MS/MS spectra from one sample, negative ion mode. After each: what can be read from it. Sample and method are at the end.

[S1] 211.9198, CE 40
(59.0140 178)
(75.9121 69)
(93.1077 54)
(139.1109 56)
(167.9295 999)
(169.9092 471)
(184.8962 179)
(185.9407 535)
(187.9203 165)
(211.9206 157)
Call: Likely inorganic or metal-containing ion. Estimated probability 0.80. RT 333 s.

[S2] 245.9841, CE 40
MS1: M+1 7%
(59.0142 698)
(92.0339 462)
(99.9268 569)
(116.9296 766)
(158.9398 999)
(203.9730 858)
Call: Likely inorganic or metal-containing ion. Estimated probability 0.80. RT 318 s.

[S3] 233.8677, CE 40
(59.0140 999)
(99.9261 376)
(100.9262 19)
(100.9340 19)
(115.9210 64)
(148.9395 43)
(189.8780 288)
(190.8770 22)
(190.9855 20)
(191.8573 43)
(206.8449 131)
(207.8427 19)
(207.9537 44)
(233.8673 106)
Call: Likely inorganic or metal-containing ion. Estimated probability 0.80. RT 328 s.

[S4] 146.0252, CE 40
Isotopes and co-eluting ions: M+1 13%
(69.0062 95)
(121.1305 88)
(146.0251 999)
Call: The ion is C8H4NO2-. This scan alone may not settle the call. RT 331 s.

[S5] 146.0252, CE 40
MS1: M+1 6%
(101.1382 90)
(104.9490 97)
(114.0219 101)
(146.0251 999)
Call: Likely formula C8H5NO2 ([M-H]-, ion C8H4NO2-). RT 321 s.

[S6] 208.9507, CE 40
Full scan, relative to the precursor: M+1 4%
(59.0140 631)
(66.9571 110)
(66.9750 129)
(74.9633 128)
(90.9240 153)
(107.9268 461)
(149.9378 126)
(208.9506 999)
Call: Likely inorganic or metal-containing ion. Estimated probability 0.80. RT 328 s.

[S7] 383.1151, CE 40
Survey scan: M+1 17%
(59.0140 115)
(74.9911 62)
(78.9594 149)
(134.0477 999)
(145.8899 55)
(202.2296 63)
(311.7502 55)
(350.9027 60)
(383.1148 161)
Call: [M-H]- of C14H20N6O5S, probably S-adenosylhomocysteine, Nc1ncnc2c1ncn2C1OC(CSCCC(N)C(=O)O)C(O)C1O. Likely class: 5'-deoxyribonucleosides. Estimated probability 0.77. RT 318 s.
Annotated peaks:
- 383.1148: C14H19N6O5S- (precursor)
- 134.0477: C5H4N5- deprotonated adenine
- 74.9911: C2H3OS-
- 59.0140: C2H3O2- acetate or sugar cross-ring ion
Structure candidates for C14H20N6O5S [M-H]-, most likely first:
- S-adenosylhomocysteine, Nc1ncnc2c1ncn2C1OC(CSCCC(N)C(=O)O)C(O)C1O 0.77
- other 0.23

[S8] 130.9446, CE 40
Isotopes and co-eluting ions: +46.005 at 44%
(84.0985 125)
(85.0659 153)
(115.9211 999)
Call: Likely inorganic or metal-containing ion. This scan alone may not settle the call. Estimated probability 0.78. RT 324 s.

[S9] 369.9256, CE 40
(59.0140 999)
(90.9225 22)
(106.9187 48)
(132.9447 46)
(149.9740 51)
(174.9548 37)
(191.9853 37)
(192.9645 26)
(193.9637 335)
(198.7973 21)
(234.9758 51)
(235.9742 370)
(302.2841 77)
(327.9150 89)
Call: Likely inorganic or metal-containing ion. Estimated probability 0.80. RT 326 s.

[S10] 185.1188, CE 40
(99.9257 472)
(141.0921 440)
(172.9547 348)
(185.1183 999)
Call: Likely formula C10H18O3 ([M-H]-, ion C10H17O3-). The spectrum may be mixed. RT 315 s.

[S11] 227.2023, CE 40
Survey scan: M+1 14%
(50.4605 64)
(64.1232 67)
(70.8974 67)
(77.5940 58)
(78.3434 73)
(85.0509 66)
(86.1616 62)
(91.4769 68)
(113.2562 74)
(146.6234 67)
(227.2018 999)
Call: The ion is C14H27O2-. This scan alone may not settle the call. RT 322 s.

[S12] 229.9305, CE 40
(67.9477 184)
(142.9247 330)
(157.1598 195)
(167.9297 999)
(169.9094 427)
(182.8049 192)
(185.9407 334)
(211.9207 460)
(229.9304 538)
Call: Likely inorganic or metal-containing ion. Estimated probability 0.80. RT 318 s.

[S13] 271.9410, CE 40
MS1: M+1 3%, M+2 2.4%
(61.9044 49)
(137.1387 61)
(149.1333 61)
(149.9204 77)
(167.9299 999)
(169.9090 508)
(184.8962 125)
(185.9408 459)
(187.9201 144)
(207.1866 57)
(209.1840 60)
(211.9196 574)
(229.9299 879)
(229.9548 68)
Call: Likely inorganic or metal-containing ion. Estimated probability 0.80. RT 320 s.

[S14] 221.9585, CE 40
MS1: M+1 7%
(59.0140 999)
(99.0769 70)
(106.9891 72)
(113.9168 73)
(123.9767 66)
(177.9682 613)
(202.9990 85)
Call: Precursor loses CO2 to 177.9682. Formula: undetermined. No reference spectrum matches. RT 319 s.

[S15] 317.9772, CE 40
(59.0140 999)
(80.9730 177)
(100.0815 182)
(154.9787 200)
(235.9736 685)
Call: Likely salt cluster ion: C6H11NO8PNaK-. This scan alone may not settle the call. Estimated probability 0.83. RT 325 s.

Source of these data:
Organism: Mus musculus
Mass spectrometer: Thermo Q Exactive HF hybrid Orbitrap
Study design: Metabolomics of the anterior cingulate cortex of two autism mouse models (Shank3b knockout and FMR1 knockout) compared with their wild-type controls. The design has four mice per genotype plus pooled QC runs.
Sample: genotype: FMR1 knockout; material: anterior cingulate cortex; sample source: Anterior Cingulate Cortex; treatment: KO; chromatography: Reversed phase; Thermo Hypersil GOLD aQ (100 x 2.1mm,1.9um)
Study: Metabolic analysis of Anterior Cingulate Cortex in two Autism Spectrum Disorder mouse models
